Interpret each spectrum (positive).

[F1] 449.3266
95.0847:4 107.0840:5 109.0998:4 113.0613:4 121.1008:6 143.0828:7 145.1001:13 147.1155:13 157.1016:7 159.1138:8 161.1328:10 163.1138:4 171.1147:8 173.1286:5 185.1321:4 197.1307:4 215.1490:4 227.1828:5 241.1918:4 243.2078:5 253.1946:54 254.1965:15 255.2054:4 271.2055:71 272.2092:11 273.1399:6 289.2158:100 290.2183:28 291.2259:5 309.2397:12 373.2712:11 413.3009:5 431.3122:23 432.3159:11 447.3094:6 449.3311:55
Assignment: Fragments with one fitting formula: 161.1328 C12H17+, 147.1155 C11H15+, 145.1001 C11H13+, 121.1008 C9H13+. RT 7.7 min.

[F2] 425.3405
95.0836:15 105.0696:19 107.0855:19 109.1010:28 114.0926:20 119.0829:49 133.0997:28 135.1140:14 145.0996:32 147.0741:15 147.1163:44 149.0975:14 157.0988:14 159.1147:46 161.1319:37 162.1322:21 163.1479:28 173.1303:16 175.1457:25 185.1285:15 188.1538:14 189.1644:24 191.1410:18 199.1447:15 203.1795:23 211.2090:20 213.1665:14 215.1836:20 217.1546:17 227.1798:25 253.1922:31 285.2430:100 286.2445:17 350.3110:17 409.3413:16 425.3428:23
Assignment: Ion formula probably C29H45O2+. Much of the strong signal is not assigned to this ion. RT 7.7 min.

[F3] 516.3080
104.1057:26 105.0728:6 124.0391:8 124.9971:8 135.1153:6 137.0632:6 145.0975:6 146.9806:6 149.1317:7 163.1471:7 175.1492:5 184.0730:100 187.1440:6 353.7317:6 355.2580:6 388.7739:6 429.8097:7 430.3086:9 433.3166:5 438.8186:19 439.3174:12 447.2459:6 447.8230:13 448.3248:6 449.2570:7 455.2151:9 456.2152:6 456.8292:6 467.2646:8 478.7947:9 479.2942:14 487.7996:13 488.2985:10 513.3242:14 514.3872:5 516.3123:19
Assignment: Tentatively the lipid LPC 18:4 (C26H46NO7P, [M+H]+). RT 7.8 min.
Fragment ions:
- 104.1057 C5H14NO+
- 124.0391 C6H6NO2+
- 135.1153 C10H15+
- 149.1317 C11H17+
- 163.1471 C12H19+
- 184.0730 C5H15NO4P+
- 355.2580 C17H40O5P+
- 430.3086 C23H45NO4P+
- 516.3123 C26H47NO7P+ precursor

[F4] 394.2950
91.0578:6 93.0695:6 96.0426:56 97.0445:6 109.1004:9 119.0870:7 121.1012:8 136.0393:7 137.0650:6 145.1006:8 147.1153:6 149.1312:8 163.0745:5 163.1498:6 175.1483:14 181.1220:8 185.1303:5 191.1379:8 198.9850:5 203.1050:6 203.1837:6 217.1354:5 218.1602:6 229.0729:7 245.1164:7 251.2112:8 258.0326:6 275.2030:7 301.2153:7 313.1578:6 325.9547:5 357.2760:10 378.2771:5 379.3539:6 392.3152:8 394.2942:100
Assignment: Ion formula probably C23H40NO4+. RT 8.1 min.

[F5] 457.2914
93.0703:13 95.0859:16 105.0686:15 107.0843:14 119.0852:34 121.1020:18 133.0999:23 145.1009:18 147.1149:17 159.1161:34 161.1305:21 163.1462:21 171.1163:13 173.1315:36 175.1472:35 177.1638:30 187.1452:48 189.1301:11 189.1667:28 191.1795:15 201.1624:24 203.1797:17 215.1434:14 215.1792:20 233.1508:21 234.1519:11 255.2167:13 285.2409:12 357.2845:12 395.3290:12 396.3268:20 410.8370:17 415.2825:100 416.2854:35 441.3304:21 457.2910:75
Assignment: Fragments with one fitting formula: 173.1315 C13H17+, 171.1163 C13H15+, 159.1161 C12H15+, 145.1009 C11H13+, 133.0999 C10H13+, 119.0852 C9H11+, 107.0843 C8H11+, 105.0686 C8H9+, 95.0859 C7H11+, 93.0703 C7H9+. RT 8.1 min.

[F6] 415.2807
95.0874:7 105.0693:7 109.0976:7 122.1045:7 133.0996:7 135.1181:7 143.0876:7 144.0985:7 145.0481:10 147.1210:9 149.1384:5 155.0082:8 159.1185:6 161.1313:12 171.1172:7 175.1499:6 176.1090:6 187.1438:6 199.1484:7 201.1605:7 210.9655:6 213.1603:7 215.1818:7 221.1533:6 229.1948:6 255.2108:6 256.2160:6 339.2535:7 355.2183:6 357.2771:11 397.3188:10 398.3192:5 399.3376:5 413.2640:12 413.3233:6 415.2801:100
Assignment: Ion formula probably C24H40NaO4+. RT 8.3 min.

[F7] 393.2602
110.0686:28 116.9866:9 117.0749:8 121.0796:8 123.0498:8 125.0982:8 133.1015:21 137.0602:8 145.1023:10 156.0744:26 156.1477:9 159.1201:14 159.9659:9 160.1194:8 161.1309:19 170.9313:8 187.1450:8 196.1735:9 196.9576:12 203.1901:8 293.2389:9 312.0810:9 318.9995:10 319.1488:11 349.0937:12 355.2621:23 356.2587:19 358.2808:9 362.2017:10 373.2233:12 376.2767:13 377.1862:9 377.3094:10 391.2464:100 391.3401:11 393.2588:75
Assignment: Fragments with one fitting formula: 161.1309 C12H17+, 133.1015 C10H13+. RT 8.3 min.

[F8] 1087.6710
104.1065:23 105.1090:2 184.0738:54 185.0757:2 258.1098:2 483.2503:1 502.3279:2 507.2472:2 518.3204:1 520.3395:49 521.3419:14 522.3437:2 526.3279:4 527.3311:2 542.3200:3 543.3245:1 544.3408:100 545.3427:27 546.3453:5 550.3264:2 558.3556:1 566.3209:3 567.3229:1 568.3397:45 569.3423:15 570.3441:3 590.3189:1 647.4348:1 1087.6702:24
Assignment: Ion formula C56H101N2O14P2+; adduct and structure open. This ion alone may not settle the call. Much of the strong signal is not assigned to this ion. RT 8.5 min.

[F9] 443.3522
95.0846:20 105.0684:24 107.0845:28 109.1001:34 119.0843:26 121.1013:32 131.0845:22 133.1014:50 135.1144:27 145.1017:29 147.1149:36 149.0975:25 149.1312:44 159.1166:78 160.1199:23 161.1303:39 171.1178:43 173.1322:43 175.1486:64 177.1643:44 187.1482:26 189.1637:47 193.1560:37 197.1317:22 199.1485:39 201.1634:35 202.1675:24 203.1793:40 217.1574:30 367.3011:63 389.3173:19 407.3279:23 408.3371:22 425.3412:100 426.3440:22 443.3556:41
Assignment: Likely formula C29H46O3 ([M+H]+, ion C29H47O3+). RT 8.6 min.
Fragment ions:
- 95.0846 C7H11+
- 107.0845 C8H11+
- 109.1001 C8H13+
- 119.0843 C9H11+
- 121.1013 C9H13+
- 131.0845 C10H11+
- 133.1014 C10H13+
- 149.1312 C11H17+
- 159.1166 C12H15+
- 173.1322 C13H17+
- 187.1482 C14H19+
- 189.1637 C14H21+
- 197.1317 C15H17+
- 199.1485 C15H19+
- 201.1634 C15H21+
- 203.1793 C15H23+
- 217.1574 C15H21O+
- 389.3173 C29H41+
- 407.3279 C29H43O+
- 408.3371 C29H44O+•
- 425.3412 C29H45O2+

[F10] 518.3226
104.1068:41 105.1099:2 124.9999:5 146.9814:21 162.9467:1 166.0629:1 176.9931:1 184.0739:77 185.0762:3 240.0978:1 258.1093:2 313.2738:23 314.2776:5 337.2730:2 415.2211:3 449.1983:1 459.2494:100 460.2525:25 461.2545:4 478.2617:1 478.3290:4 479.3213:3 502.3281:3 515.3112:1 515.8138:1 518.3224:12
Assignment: Ion formula C24H50NNaO7P+; adduct and structure open. RT 8.7 min.
Fragment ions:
- 104.1068 C5H14NO+
- 146.9814 C2H5NaO4P+
- 184.0739 C12H10NO+
- 313.2738 C19H37O3+

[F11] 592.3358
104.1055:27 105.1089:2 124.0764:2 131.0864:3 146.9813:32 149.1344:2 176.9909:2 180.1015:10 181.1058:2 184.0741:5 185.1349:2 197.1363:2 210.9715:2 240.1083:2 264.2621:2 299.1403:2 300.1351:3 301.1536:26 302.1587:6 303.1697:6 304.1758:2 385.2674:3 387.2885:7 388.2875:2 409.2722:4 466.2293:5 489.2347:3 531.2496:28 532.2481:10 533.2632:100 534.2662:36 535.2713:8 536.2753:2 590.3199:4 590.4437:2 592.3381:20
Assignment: Tentatively the lipid LPC 22:5 (C30H52NO7P, [M+Na]+). RT 8.7 min.
Fragment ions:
- 146.9813 C2H5NaO4P+
- 180.1015 C10H14NO2+
- 184.0741 C12H10NO+
- 387.2885 C25H39O3+
- 409.2722 C27H37O3+
- 466.2293 C22H38NNaO6P+
- 533.2632 C27H43NaO7P+
- 592.3381 C30H52NNaO7P+ precursor

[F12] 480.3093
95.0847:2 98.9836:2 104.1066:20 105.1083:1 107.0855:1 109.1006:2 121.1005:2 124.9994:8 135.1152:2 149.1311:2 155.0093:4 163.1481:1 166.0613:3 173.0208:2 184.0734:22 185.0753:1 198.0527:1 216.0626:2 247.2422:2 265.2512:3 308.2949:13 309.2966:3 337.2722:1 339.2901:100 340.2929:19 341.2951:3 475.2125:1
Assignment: Ion formula C23H47NO7P+; adduct and structure open. RT 8.9 min.

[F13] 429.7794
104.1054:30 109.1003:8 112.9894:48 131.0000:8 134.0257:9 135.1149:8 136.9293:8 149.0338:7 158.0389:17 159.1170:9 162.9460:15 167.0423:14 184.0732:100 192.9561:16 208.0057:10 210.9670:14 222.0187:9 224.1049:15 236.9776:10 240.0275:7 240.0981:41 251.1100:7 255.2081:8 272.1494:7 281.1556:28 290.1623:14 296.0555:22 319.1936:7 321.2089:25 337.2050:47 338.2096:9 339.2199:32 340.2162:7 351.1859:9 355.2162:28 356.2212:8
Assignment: Fragments with one fitting formula: 159.1170 C12H15+, 109.1003 C8H13+. RT 9.0 min.

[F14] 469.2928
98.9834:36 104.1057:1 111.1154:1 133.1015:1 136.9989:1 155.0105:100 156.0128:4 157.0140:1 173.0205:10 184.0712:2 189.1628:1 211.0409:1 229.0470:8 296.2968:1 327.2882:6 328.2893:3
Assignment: Tentatively the lipid LPG O-16:1 (C22H45O8P, [M+H]+). RT 9.0 min.
Fragment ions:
- 98.9834 H4O4P+
- 155.0105 C3H8O5P+
- 173.0205 C3H10O6P+
- 229.0470 C6H14O7P+
- 327.2882 C20H39O3+

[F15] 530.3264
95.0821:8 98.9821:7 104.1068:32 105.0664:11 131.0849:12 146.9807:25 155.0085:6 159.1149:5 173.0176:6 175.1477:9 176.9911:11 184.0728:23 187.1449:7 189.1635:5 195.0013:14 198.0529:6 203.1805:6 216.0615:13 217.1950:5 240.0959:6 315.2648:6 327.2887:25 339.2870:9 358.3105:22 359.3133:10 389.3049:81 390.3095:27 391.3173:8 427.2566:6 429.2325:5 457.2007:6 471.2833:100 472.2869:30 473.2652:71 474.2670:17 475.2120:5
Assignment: Ion formula probably C27H49NO7P+. This scan alone may not settle the call. RT 9.1 min.
Fragment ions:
- 104.1068 C5H14NO+
- 131.0849 C10H11+
- 175.1477 C13H19+
- 184.0728 C5H15NO4P+
- 189.1635 C14H21+
- 216.0615 C5H15NO6P+
- 217.1950 C16H25+
- 327.2887 C20H39O3+
- 339.2870 C21H39O3+
- 358.3105 C24H40NO+
- 389.3049 C25H41O3+
- 391.3173 C25H43O3+
- 427.2566 C23H40O5P+
- 471.2833 C25H44O6P+
- 473.2652 C24H42O7P+

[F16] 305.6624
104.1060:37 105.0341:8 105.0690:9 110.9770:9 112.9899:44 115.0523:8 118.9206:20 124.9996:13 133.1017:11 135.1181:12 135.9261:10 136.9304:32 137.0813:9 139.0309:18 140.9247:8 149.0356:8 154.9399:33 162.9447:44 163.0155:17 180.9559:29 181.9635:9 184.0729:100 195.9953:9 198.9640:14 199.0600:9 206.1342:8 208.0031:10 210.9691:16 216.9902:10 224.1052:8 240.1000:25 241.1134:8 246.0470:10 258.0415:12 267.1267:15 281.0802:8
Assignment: Fragments with one fitting formula: 105.0690 C8H9+, 104.1060 C5H14NO+. RT 9.1 min.

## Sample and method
Organism or sample type: Mus musculus
Acquired on: maXis
Preparation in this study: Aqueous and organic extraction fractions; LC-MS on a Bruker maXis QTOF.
Extract: aqueous
Dataset: Mouse dataset
